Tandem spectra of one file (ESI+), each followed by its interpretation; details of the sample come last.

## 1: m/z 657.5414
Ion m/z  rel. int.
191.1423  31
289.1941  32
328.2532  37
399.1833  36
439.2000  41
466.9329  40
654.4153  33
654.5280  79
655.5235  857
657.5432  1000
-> Ion formula probably C40H74NaO5+. This scan alone may not settle the call. RT 12.4 min.

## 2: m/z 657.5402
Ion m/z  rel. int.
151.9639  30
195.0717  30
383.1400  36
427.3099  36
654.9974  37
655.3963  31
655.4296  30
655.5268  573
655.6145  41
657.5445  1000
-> Ion formula probably C40H74NaO5+. This scan alone may not settle the call. RT 12.2 min.

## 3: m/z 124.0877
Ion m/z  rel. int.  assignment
78.0352  8  C5H4N+ (loss of CH6N2)
83.0591  21  C4H7N2+ (loss of C2H3N)
84.0429  8
124.0878  1000  C6H10N3+ (precursor)
-> Ion formula probably C6H10N3+. (p = 0.61). RT 12.5 min.

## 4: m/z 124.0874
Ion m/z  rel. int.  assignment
80.0489  17  C5H6N+ (loss of CH4N2)
116.9731  13
124.0873  1000  C6H10N3+ (precursor)
-> C6H10N3+; most likely C6H9N3 as [M+H]+. No structure assigned. This scan alone may not settle the call. (p = 0.87). RT 11.9 min.
Candidates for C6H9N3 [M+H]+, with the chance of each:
- 2,5-dimethylpyrimidin-4-amine, Cc1ncc(C)c(N)n1 0.44
- 3,3'-Iminobispropanenitrile, N#CCCNCCC#N 0.05
- something else 0.51

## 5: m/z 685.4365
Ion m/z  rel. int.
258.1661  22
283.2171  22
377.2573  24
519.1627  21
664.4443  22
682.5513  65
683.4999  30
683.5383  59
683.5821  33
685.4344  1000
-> Ion formula C42H63NaO4P+; adduct and structure open. Another ion of the same compound would help confirm this. RT 12.3 min.

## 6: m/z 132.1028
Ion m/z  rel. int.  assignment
86.0958  1000  C5H12N+ (loss of CH2O2)
101.0741  23
112.0195  33
132.1018  854  C6H14NO2+ (precursor)
-> Tentatively Leucine, CC(C)CC(N)C(=O)O or a related isomer (C6H13NO2, [M+H]+). Likely class: Carboxylic acids and derivatives. This scan alone may not settle the call. (p = 0.55). RT 12.4 min.
Candidates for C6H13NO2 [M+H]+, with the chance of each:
- Leucine, CC(C)CC(N)C(=O)O 0.55
- Isoleucine, CCC(C)C(N)C(=O)O 0.08
- something else 0.37

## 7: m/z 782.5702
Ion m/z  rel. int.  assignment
125.0009  60  C2H6O4P+
146.9828  72  C4H4O4P+
184.0753  1000  C12H10NO+
185.0786  72
575.5020  23
597.4893  69
598.4919  23
721.4785  45
780.5524  211
782.5708  363  C44H81NO8P+ (precursor)
-> Ion formula probably C44H81NO8P+. Likely class: Glycerophospholipids. (p = 0.70). RT 11.6 min.

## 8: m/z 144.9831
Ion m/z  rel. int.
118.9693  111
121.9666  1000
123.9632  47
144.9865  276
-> Ion formula probably C5H2N2NaS+. Some main peaks are unassigned, so the spectrum may be mixed. RT 12.5 min.

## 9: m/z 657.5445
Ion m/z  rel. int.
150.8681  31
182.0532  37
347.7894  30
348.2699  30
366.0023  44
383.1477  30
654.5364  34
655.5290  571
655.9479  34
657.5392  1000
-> Ion formula probably C40H74NaO5+. This scan alone may not settle the call. RT 12.0 min.

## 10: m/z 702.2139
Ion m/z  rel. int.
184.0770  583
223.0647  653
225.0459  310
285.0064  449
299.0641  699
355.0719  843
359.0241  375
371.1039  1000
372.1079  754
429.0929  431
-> Likely siloxane background ion. This scan alone may not settle the call. (p = 0.90). RT 12.3 min.

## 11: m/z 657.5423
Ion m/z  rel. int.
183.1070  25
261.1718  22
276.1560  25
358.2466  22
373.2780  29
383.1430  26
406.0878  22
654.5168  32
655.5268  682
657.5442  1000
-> Ion formula probably C40H74NaO5+. This scan alone may not settle the call. RT 12.3 min.

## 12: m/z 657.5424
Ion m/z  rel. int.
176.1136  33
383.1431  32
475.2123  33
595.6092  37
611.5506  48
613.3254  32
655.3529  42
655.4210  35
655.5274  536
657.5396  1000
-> Ion formula probably C40H74NaO5+. This scan alone may not settle the call. RT 12.1 min.

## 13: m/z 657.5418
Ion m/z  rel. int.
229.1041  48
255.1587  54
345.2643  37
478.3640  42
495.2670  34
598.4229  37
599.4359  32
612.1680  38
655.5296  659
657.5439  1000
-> Ion formula probably C40H74NaO5+. This scan alone may not settle the call. RT 12.0 min.

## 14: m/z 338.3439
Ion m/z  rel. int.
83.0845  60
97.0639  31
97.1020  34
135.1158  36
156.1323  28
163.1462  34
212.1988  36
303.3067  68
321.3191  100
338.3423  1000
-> Ion formula probably C22H44NO+. RT 11.6 min.

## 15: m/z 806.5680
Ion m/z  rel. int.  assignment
86.0971  89  C5H12N+
146.9831  328  C4H4O4P+
184.0746  1000
621.4822  98
623.5016  122
624.5105  117
745.4785  103
747.4966  279  C43H72O8P+ (loss of C3H9N)
804.5544  336
806.5660  814  C46H81NO8P+ (precursor)
-> C46H81NO8P+; most likely C46H80NO8P as [M+H]+. No structure assigned. (p = 0.89). RT 11.9 min.

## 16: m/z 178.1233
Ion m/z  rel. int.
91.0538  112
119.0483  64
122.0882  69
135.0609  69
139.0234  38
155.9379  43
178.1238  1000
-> Ion formula probably C11H16NO+. RT 12.0 min.

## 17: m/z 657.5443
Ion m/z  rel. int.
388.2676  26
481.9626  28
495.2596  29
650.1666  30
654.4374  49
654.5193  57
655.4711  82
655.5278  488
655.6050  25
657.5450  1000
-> Ion formula probably C40H74NaO5+. This scan alone may not settle the call. RT 12.4 min.

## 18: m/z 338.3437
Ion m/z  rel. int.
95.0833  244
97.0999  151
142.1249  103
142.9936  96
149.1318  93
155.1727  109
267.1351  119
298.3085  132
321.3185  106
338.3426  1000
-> Ion formula C22H44NO+; adduct and structure open. This scan alone may not settle the call. RT 11.5 min.

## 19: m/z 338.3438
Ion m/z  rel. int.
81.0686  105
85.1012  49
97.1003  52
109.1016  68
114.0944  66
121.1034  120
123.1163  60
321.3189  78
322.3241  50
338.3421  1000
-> Ion formula probably C22H44NO+. RT 11.6 min.

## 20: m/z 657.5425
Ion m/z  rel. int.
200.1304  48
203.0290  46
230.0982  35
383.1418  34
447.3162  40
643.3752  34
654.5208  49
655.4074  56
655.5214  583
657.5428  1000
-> Ion formula probably C40H74NaO5+. This scan alone may not settle the call. RT 12.1 min.

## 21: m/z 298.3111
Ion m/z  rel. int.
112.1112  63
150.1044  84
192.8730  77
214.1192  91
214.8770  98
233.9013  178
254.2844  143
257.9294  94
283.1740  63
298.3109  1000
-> Ion formula probably C19H40NO+. RT 11.9 min.

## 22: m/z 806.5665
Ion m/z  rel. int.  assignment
146.9827  480  C4H4O4P+
184.0752  1000  C12H10NO+
621.4859  152
622.4907  105  C37H69NO4P+
623.4957  110
624.5039  109
745.4705  165
747.4841  223
804.5539  421
806.5676  600  C46H81NO8P+ (precursor)
-> A weak lead: PC 38:6, C46H80NO8P, [M+H]+. This scan alone may not settle the call. (p = 0.65). RT 12.0 min.

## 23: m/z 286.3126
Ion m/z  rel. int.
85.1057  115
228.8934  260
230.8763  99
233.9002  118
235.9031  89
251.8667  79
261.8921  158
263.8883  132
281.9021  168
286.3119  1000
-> Ion formula probably C18H40NO+. This scan alone may not settle the call. RT 12.0 min.

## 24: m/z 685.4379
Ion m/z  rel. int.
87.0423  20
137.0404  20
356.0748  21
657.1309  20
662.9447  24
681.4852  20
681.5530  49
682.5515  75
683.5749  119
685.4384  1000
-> Ion formula C42H63NaO4P+; adduct and structure open. Another ion of the same compound would help confirm this. RT 12.3 min.

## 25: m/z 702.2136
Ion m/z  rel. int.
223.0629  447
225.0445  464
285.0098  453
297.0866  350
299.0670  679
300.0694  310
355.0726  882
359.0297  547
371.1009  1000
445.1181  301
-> Likely siloxane background ion. This scan alone may not settle the call. (p = 0.93). RT 12.2 min.

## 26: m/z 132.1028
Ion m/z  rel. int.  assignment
86.0958  932  C5H12N+ (loss of CH2O2)
88.0031  25
106.0150  20
106.0218  28
111.0200  40
132.1021  1000  C6H14NO2+ (precursor)
-> Tentatively Leucine, CC(C)CC(N)C(=O)O or a related isomer (C6H13NO2, [M+H]+). Likely class: Carboxylic acids and derivatives. (p = 0.63). RT 11.8 min.
Candidates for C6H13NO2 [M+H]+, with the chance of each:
- Leucine, CC(C)CC(N)C(=O)O 0.63
- Isoleucine, CCC(C)C(N)C(=O)O 0.06
- something else 0.31

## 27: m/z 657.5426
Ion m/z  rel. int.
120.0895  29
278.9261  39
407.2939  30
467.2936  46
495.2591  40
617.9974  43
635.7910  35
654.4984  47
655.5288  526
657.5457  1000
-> Ion formula probably C40H74NaO5+. This scan alone may not settle the call. RT 12.0 min.

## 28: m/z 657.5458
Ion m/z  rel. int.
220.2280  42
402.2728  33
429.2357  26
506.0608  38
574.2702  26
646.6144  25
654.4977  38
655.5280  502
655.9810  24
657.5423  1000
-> Ion formula probably C40H74NaO5+. This scan alone may not settle the call. RT 12.4 min.

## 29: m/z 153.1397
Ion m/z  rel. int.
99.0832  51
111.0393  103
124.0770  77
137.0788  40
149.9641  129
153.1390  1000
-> Ion formula probably C9H17N2+. This scan alone may not settle the call. RT 11.7 min.

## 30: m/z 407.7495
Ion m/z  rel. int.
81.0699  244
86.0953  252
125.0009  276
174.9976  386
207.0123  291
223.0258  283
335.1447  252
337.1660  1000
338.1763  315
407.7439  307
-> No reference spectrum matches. Formula: undetermined. By mass alone: 86.0953 C5H12N+. Often a marker: 86.0953 (leucine or isoleucine immonium); isomers are possible. RT 12.0 min.

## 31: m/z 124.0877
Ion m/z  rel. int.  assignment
80.0485  6  C5H6N+ (loss of CH4N2)
83.0620  16  C4H7N2+ (loss of C2H3N)
115.9671  14
124.0876  1000  C6H10N3+ (precursor)
-> Ion formula probably C6H10N3+. (p = 0.60). RT 12.4 min.

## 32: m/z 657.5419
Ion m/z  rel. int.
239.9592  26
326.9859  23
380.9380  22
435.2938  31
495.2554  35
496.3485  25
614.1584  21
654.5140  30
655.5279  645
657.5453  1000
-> Ion formula probably C40H74NaO5+. This scan alone may not settle the call. RT 12.4 min.

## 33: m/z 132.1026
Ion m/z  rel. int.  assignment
85.0399  26
86.0958  950  C5H12N+ (loss of CH2O2)
87.0988  67
97.0089  119
109.0190  56
115.9579  23
120.0210  42
123.9649  31
132.1029  1000  C6H14NO2+ (precursor)
-> C6H14NO2+; most likely C6H13NO2 as [M+H]+. No structure assigned. Likely class: Carboxylic acids and derivatives. This scan alone may not settle the call. (p = 0.93). RT 12.3 min.
Candidates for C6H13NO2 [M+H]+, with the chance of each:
- Leucine, CC(C)CC(N)C(=O)O 0.47
- Isoleucine, CCC(C)C(N)C(=O)O 0.06
- something else 0.47

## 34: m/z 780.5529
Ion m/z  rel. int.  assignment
86.0973  29
125.0011  29
146.9820  190  C2H5NaO4P+
184.0755  749  C12H10NO+
575.5083  69  C37H67O4+
597.4867  137
598.4884  40
721.4818  113  C39H71NaO8P+ (loss of C3H9N)
722.4836  60
780.5513  1000  C42H80NNaO8P+ (precursor)
-> Ion formula probably C42H80NNaO8P+. Likely class: Glycerophospholipids. (p = 0.62). RT 12.3 min.

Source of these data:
Instrument: maXis
Run type: blank
Study: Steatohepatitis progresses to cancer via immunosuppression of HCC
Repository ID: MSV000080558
